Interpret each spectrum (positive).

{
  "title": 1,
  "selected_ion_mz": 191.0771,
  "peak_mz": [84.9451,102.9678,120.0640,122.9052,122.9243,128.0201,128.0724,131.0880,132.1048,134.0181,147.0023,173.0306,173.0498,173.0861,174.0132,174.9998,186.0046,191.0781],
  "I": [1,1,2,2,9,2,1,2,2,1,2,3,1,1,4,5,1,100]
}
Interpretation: By mass alone: 120.0640 C4H10NO3+. Observed at 0.3 min.

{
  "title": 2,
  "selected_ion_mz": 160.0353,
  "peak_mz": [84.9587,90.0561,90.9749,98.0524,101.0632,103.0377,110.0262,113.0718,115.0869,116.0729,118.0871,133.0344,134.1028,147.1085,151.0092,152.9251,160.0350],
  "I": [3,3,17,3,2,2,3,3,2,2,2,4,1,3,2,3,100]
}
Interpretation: By mass alone: 103.0377 C4H7O3+. Observed at 0.3 min.

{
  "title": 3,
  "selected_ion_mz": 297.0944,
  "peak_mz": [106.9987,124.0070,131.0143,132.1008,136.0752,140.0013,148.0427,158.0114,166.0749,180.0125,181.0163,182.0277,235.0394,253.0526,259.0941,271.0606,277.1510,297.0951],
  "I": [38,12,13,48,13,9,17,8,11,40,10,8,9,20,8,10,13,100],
  "label": ["C3H7S2+","C2H6NO3S+","","C6H14NO2+","C8H10NO+","C2H6NO4S+","C5H10NO2S+","","","","","C8H8NO2S+","","","","","","C10H21N2O4S2+ precursor"]
}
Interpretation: [M+H]+ of C10H20N2O4S2; best candidate, uncertain: Penicillamine disulfide, CC(C)(SSC(C)(C)C(N)C(=O)O)C(N)C(=O)O. This scan alone may not settle the call. Observed at 0.6 min.
Candidates for C10H20N2O4S2 [M+H]+, with the chance of each: Penicillamine disulfide, CC(C)(SSC(C)(C)C(N)C(=O)O)C(N)C(=O)O (0.57); not listed (0.43)

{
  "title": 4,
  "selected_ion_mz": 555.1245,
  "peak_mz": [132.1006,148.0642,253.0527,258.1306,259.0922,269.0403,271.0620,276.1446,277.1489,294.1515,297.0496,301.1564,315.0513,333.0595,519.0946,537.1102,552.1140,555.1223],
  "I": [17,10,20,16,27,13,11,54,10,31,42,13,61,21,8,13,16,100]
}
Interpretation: Ranked ion formulas (unconfirmed): C26H23N2O12+, score 0.29. Observed at 0.7 min.

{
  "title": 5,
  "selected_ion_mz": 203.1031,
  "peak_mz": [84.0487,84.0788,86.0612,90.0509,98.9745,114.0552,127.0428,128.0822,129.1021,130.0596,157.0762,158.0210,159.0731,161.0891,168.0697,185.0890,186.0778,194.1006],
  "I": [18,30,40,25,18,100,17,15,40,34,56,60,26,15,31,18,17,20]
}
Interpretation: Ion formula probably C8H15N2O4+. Observed at 0.8 min.

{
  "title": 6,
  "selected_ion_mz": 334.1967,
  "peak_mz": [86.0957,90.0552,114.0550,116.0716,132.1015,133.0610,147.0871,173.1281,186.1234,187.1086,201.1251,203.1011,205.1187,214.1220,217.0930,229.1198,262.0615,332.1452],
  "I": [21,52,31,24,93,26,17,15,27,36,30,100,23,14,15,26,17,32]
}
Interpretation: By mass alone: 116.0716 C5H10NO2+, 90.0552 C3H8NO2+, 86.0957 C5H12N+. Often a marker: 86.0957 (leucine or isoleucine immonium); isomers are possible. Ranked ion formulas (unconfirmed): C14H28N3O6+, score 0.14. Observed at 0.8 min.

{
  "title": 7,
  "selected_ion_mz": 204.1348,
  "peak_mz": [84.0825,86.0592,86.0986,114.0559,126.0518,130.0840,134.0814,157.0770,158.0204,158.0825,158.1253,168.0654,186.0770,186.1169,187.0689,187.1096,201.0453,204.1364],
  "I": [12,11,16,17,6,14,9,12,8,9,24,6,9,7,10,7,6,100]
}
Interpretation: Losses from the precursor: NH3 to 187.1096. By mass alone: 134.0814 C5H12NO3+, 114.0559 C5H8NO2+, 86.0592 C4H8NO+, 84.0825 C5H10N+. Often a marker: 84.0825 (lysine or pipecolate immonium); isomers are possible. Observed at 0.8 min.

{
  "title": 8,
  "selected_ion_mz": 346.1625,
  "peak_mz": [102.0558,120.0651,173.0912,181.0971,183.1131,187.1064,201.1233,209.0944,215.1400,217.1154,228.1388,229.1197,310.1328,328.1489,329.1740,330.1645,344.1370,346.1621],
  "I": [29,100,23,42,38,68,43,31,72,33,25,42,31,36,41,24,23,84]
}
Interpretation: By mass alone: 120.0651 C4H10NO3+, 102.0558 C4H8NO2+. Observed at 0.8 min.

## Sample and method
Organism: Mus musculus
Acquired on: maXis
Preparation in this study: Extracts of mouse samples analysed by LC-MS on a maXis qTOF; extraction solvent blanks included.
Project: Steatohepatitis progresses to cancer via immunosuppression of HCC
